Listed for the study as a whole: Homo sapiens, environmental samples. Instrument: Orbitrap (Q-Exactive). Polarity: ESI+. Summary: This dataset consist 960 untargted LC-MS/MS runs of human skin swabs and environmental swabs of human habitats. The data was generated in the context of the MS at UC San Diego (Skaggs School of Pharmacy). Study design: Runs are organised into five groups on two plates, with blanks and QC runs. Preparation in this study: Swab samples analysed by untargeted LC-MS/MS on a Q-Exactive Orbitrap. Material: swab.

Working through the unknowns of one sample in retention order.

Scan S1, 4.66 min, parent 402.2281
402.2278	100	C23H32NO5+ precursor
235.1327	100	C14H19O3+
259.1328	44	C16H19O3+
342.3003	25
229.1433	21	C12H21O4+
109.1015	21	C8H13+
81.0705	17	C6H9+
236.1363	17
95.0860	16	C7H11+
107.0860	14	C8H11+
Call: Ion formula probably C23H32NO5+. (p = 0.78)

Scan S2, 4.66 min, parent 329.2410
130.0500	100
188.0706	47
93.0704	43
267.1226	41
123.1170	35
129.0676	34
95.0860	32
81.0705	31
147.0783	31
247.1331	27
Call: By mass alone: 123.1170 C9H15+, 95.0860 C7H11+, 93.0704 C7H9+, 81.0705 C6H9+. No confident formula. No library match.

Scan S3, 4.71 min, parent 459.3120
119.0857	100	C9H11+
99.0445	84	C5H7O2+
107.0859	72	C8H11+
125.0962	70
81.0705	66	C6H9+
93.0703	62	C7H9+
95.0860	62	C7H11+
423.2897	62	C28H39O3+ (2 H2O lost)
109.1015	61	C8H13+
121.1029	53
Call: Ion formula probably C28H43O5+. (p = 0.59)

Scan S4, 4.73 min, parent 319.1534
263.0912	100	C14H15O5+ (C4H8 lost)
319.1539	41	C18H23O5+ precursor
245.0807	39	C14H13O4+ (C4H10O lost)
264.0946	20
179.0338	12	C9H7O4+
227.0702	8
207.0288	8	C10H7O5+
246.0841	7
195.0652	7	C10H11O4+
221.0445	6	C11H9O5+ (C7H14 lost)
Call: C18H23O5+; most likely C18H22O5 as [M+H]+. No structure assigned. (p = 0.79)

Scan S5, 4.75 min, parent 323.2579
277.2159	100	C18H29O2+ (C2H6O lost)
221.0807	96
99.0809	51	C6H11O+
107.0859	49	C8H11+
151.1117	45	C10H15O+
81.0705	44	C6H9+
95.0860	43	C7H11+
93.0704	42	C7H9+
109.1015	33	C8H13+
165.1274	33	C11H17O+
Call: C20H35O3+; most likely C20H34O3 as [M+H]+. No structure assigned. (p = 0.84)

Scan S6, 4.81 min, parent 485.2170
247.0964	100	C14H15O4+
167.0340	86	C8H7O4+
219.1015	46	C13H15O3+
99.0445	37	C5H7O2+
287.0911	31	C16H15O5+
192.0416	30	C10H8O4+•
107.0859	27	C8H11+
248.1010	25
95.0860	23	C7H11+
125.0963	22
Call: Ion formula probably C27H33O8+. (p = 0.57)

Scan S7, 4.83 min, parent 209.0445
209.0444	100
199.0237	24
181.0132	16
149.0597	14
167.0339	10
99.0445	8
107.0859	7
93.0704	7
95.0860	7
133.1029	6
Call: Ion formula probably C10H9O5+.

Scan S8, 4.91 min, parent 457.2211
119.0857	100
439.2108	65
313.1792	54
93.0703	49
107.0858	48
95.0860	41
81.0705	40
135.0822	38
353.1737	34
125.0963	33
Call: Neutral losses: H2O to 439.2108. By mass alone: 119.0857 C9H11+, 107.0858 C8H11+, 95.0860 C7H11+, 93.0703 C7H9+, 81.0705 C6H9+. No confident formula. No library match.

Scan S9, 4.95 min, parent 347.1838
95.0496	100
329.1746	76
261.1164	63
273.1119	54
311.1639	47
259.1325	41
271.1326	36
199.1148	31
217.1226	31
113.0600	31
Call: Neutral losses: 2 H2O to 311.1639. By mass alone: 113.0600 C6H9O2+, 95.0496 C6H7O+. No confident formula. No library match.

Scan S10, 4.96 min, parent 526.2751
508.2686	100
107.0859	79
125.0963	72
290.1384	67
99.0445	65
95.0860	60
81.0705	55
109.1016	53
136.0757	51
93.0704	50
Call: By mass alone: 136.0757 C8H10NO+, 109.1016 C8H13+, 107.0859 C8H11+, 99.0445 C5H7O2+, 95.0860 C7H11+, 93.0704 C7H9+, 81.0705 C6H9+. No confident formula. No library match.

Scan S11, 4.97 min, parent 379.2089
221.0808	100
239.0911	84	C12H15O5+
311.1485	68
361.2006	59	C19H30NaO5+ (H2O lost)
277.1434	49	C16H21O4+
293.1380	35
343.1898	34
259.1327	32	C16H19O3+
275.1276	31
95.0870	27
Call: Ion formula probably C19H32NaO6+. Another ion of the same compound would help confirm this. (p = 0.82)

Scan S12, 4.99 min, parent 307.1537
251.0912	100	C13H15O5+ (C4H8 lost)
139.0390	55	C7H7O3+
291.1953	20
252.0947	18
181.0495	14	C9H9O4+
307.1534	13	C17H23O5+ precursor
95.0860	13	C7H11+
221.0810	12	C12H13O4+ (C5H10O lost)
99.0809	11	C6H11O+
81.0705	11	C6H9+
Call: Ion formula probably C17H23O5+. (p = 0.84)

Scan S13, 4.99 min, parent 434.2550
191.0339	100	C10H7O4+
247.0965	69	C14H15O4+
237.0215	48
198.1127	42	C10H16NO3+
416.2433	42	C24H34NO5+ (H2O lost)
311.0945	24
293.0836	23
119.0859	21	C9H11+
107.0872	18
152.1091	18
Call: Ion formula probably C24H36NO6+. (p = 0.61)

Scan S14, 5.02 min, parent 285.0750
183.0288	100	C8H7O5+
165.0182	78	C8H5O4+
285.0755	22	C16H13O5+ precursor
184.0322	11
166.0215	8
141.0183	5	C6H5O4+
191.0338	5	C10H7O4+ (C6H6O lost)
Call: C16H13O5+; most likely C16H12O5 as [M+H]+. No structure assigned. (p = 0.72)

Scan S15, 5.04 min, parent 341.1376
285.0755	100	C16H13O5+ (C4H8 lost)
165.0182	54	C8H5O4+
183.0288	42	C8H7O5+
286.0788	23
105.0338	19	C7H5O+
149.0597	15	C9H9O2+
166.0215	6
341.1393	4	C20H21O5+ precursor
184.0322	4
191.0338	4	C10H7O4+
Call: [M+H]+ of C20H20O5; probably 6-Prenylnaringenin, CC(C)=CCc1c(O)cc2c(c1O)C(=O)CC(c1ccc(O)cc1)O2 or a near isomer. Likely class: Flavonoids. (p = 0.87).
Chance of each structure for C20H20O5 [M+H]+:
30% 8-Prenylnaringenin, CC(C)=CCc1c(O)cc(O)c2c1OC(c1ccc(O)cc1)CC2=O
21% 6-Prenylnaringenin, CC(C)=CCc1c(O)cc2c(c1O)C(=O)CC(c1ccc(O)cc1)O2
49% something else
